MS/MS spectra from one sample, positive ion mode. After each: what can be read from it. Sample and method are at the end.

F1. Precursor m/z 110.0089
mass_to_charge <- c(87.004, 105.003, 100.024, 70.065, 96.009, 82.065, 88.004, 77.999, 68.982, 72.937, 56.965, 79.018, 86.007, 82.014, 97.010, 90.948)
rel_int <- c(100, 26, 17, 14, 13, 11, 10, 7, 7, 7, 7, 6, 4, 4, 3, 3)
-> Reads as magnesium adduct ion (MgC3H4NO2+). It comes off at 3.0 min.

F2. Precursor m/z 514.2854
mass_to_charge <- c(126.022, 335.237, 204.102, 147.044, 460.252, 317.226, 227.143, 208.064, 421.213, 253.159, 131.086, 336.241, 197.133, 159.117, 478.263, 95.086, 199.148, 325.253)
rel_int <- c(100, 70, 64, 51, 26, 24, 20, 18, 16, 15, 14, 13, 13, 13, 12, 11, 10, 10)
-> Likely formula C26H43NO7S ([M+H]+, ion C26H44NO7S+). It comes off at 3.0 min.
Peaks:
  m/z 478.263 C26H40NO5S+ (2 H2O lost)
  m/z 460.252 C26H38NO4S+ (3 H2O lost)
  m/z 335.237 C24H31O+
  m/z 325.253 C23H33O+
  m/z 317.226 C24H29+
  m/z 253.159 C18H21O+
  m/z 227.143 C16H19O+
  m/z 208.064 C7H14NO4S+
  m/z 204.102 C12H14NO2+
  m/z 199.148 C15H19+
  m/z 197.133 C15H17+
  m/z 159.117 C12H15+
  m/z 147.044 C9H7O2+
  m/z 131.086 C10H11+
  m/z 126.022 C2H8NO3S+
  m/z 95.086 C7H11+
Possible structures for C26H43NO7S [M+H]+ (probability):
  7-oxo-taurodeoxycholate, CC(CCC(=O)NCCS(=O)(=O)O)C1CCC2C3C(=O)CC4CC(O)CCC4(C)C3CC(O)C12C (0.30)
  something else (0.70)

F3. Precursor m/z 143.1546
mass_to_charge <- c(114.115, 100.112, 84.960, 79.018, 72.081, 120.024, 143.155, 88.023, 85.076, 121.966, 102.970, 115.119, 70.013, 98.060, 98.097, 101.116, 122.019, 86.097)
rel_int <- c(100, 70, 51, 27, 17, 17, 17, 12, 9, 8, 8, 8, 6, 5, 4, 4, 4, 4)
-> Likely formula C8H18N2 ([M+H]+, ion C8H19N2+). It comes off at 3.0 min.
Peaks:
  m/z 143.155 C8H19N2+ precursor
  m/z 100.112 C6H14N+ (C2H5N lost)
  m/z 98.097 C6H12N+ (C2H7N lost)
  m/z 85.076 C4H9N2+ (C4H10 lost)
  m/z 72.081 C4H10N+ (C4H9N lost)

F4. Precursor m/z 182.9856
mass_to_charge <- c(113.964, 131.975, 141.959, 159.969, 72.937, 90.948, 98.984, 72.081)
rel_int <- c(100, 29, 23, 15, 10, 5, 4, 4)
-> Likely inorganic or metal-containing ion. It comes off at 3.1 min.

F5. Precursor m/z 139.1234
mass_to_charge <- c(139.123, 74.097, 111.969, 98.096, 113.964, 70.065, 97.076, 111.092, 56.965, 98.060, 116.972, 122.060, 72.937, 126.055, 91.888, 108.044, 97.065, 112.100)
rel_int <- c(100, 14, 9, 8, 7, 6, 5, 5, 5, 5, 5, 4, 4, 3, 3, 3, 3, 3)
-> Best ion formula, uncertain: C8H15N2+. The call may need more than this one scan. It comes off at 3.1 min.

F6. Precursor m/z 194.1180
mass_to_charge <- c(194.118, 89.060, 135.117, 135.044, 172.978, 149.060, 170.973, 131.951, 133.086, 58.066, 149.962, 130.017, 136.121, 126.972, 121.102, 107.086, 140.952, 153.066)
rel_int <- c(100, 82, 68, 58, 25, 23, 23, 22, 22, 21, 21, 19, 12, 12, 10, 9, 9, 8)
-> Best ion formula, uncertain: C11H16NO2+. This scan alone may not settle the call. It comes off at 3.2 min.
Peaks:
  m/z 194.118 C11H16NO2+ precursor
  m/z 149.060 C9H9O2+ (C2H7N lost)
  m/z 135.117 C10H15+ (CHNO2 lost)
  m/z 135.044 C8H7O2+ (C3H9N lost)
  m/z 121.102 C9H13+ (C2H3NO2 lost)
  m/z 107.086 C8H11+ (C3H5NO2 lost)
  m/z 58.066 C3H8N+

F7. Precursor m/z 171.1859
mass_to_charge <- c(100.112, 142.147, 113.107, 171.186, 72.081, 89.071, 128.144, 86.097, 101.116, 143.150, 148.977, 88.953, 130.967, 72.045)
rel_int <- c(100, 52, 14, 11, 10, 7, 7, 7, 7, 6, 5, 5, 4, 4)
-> Likely formula C10H22N2 ([M+H]+, ion C10H23N2+). It comes off at 3.2 min.
Peaks:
  m/z 171.186 C10H23N2+ precursor
  m/z 128.144 C8H18N+ (C2H5N lost)
  m/z 113.107 C6H13N2+ (C4H10 lost)
  m/z 100.112 C6H14N+ (C4H9N lost)
  m/z 86.097 C5H12N+ (C5H11N lost)
  m/z 72.081 C4H10N+ (C6H13N lost)
Possible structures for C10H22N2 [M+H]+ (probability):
  N,N,N',N'-tetraethylethene-1,2-diamine, CCN(C=CN(CC)CC)CC (0.17)
  something else (0.83)

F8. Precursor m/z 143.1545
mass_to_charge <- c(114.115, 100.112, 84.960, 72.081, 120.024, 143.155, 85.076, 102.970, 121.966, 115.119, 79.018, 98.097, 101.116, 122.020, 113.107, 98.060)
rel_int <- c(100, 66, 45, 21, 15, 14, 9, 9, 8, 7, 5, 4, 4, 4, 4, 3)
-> Likely formula C8H18N2 ([M+H]+, ion C8H19N2+). It comes off at 3.2 min.
Peaks:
  m/z 143.155 C8H19N2+ precursor
  m/z 100.112 C6H14N+ (C2H5N lost)
  m/z 98.097 C6H12N+ (C2H7N lost)
  m/z 85.076 C4H9N2+ (C4H10 lost)
  m/z 72.081 C4H10N+ (C4H9N lost)

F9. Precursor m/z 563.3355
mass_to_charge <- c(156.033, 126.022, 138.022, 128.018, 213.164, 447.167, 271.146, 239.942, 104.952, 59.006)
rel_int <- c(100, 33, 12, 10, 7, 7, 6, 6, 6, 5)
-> Best ion formula, uncertain: C27H51N2O8S+. This scan alone may not settle the call. It comes off at 3.3 min.
Peaks:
  m/z 213.164 C16H21+
  m/z 156.033 C3H10NO4S+
  m/z 138.022 C3H8NO3S+
  m/z 126.022 C2H8NO3S+

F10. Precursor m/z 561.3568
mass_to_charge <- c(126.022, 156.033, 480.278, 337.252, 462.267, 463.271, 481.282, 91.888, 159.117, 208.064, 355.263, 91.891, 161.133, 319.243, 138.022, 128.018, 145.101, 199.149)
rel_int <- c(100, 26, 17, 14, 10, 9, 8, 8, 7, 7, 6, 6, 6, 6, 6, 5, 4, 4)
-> Likely formula C28H49NO7S ([M+NH4]+, ion C28H53N2O7S+). Likely class: Steroids and steroid derivatives. This scan alone may not settle the call. It comes off at 3.3 min.
Peaks:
  m/z 480.278 C26H42NO5S+ (C2H11NO2 lost)
  m/z 462.267 C26H40NO4S+ (C2H13NO3 lost)
  m/z 337.252 C16H37N2O3S+
  m/z 319.243 C16H35N2O2S+
  m/z 208.064 C7H14NO4S+
  m/z 199.149 C15H19+
  m/z 161.133 C12H17+
  m/z 159.117 C12H15+
  m/z 156.033 C3H10NO4S+
  m/z 145.101 C11H13+
  m/z 138.022 C3H8NO3S+
  m/z 126.022 C2H8NO3S+
Possible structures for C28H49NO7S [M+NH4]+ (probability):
  CCC1C(O)C2C3CCC(C(C)CCC(=O)NCCS(=O)(=O)O)C3(C)CC(O)C2C2(C)CCC(O)CC12 (0.16)
  CCOC1CC2CC(O)CCC2(C)C2CC(O)C3(C)C(C(C)CCC(=O)NCCS(=O)(=O)O)CCC3C12 (in silico) (0.05)
  CCOC1CCC2(C)C(C1)CC(O)C1C2CC(O)C2(C)C(C(C)CCC(=O)NCCS(=O)(=O)O)CCC12 (in silico) (0.04)
  something else (0.75)

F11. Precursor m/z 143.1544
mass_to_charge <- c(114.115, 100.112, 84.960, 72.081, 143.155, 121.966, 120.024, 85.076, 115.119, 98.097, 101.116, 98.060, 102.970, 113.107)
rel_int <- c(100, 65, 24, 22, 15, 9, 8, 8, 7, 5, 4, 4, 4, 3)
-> Likely formula C8H18N2 ([M+H]+, ion C8H19N2+). It comes off at 3.4 min.
Peaks:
  m/z 143.155 C8H19N2+ precursor
  m/z 100.112 C6H14N+ (C2H5N lost)
  m/z 98.097 C6H12N+ (C2H7N lost)
  m/z 85.076 C4H9N2+ (C4H10 lost)
  m/z 72.081 C4H10N+ (C4H9N lost)

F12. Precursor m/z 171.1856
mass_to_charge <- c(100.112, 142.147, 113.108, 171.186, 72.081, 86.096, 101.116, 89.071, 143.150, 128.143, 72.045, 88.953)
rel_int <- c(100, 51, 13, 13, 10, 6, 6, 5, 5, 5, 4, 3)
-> Likely formula C10H22N2 ([M+H]+, ion C10H23N2+). It comes off at 3.4 min.
Peaks:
  m/z 171.186 C10H23N2+ precursor
  m/z 128.143 C8H18N+ (C2H5N lost)
  m/z 113.108 C6H13N2+ (C4H10 lost)
  m/z 100.112 C6H14N+ (C4H9N lost)
  m/z 86.096 C5H12N+ (C5H11N lost)
  m/z 72.081 C4H10N+ (C6H13N lost)
Possible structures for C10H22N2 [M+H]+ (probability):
  N,N,N',N'-tetraethylethene-1,2-diamine, CCN(C=CN(CC)CC)CC (0.17)
  something else (0.83)

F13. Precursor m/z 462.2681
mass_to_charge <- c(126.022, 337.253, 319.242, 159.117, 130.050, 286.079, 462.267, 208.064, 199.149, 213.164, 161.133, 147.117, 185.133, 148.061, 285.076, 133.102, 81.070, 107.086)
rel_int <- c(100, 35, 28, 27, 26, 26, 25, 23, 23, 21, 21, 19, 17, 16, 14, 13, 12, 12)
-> Best ion formula, uncertain: C26H40NO4S+. It comes off at 3.4 min.
Peaks:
  m/z 462.267 C26H40NO4S+ precursor
  m/z 337.253 C24H33O+
  m/z 319.242 C24H31+
  m/z 213.164 C16H21+
  m/z 208.064 C7H14NO4S+
  m/z 199.149 C15H19+
  m/z 185.133 C14H17+
  m/z 161.133 C12H17+
  m/z 159.117 C12H15+
  m/z 148.061 C5H10NO4+
  m/z 147.117 C11H15+
  m/z 133.102 C10H13+
  m/z 130.050 C5H8NO3+
  m/z 126.022 C2H8NO3S+
  m/z 107.086 C8H11+
  m/z 81.070 C6H9+

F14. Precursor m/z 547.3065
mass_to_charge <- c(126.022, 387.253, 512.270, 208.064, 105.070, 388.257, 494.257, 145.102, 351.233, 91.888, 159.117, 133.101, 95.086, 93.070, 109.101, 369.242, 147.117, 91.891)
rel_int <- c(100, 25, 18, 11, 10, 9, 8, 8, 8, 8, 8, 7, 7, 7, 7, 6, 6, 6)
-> Likely formula C26H43NO8S ([M+NH4]+, ion C26H47N2O8S+). This scan alone may not settle the call. It comes off at 3.5 min.
Peaks:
  m/z 512.270 C26H42NO7S+ (H2O + NH3 lost)
  m/z 494.257 C26H40NO6S+ (2 H2O + NH3 lost)
  m/z 387.253 C24H35O4+
  m/z 208.064 C7H14NO4S+
  m/z 159.117 C12H15+
  m/z 147.117 C11H15+
  m/z 145.102 C11H13+
  m/z 133.101 C10H13+
  m/z 126.022 C2H8NO3S+
  m/z 109.101 C8H13+
  m/z 105.070 C8H9+
  m/z 95.086 C7H11+
  m/z 93.070 C7H9+

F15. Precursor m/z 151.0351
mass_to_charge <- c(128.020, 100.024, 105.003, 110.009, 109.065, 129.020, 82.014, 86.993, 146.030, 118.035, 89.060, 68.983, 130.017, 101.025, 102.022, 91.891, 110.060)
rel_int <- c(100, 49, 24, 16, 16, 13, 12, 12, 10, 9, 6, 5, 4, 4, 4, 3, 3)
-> Reads as magnesium adduct ion (MgC5H7N2O2+). It comes off at 3.7 min.

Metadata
Sample origin: Mus musculus
Mass spectrometer: Q Exactive
Study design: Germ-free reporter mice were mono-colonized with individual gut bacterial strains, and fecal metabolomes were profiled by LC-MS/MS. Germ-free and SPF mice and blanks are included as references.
Sample metadata: treatment: mono-colonized with Enterococcus faecium; material: feces
Dataset: Mono-Colonized GF Reporter Mice
Tags: Germ-free, Mouse
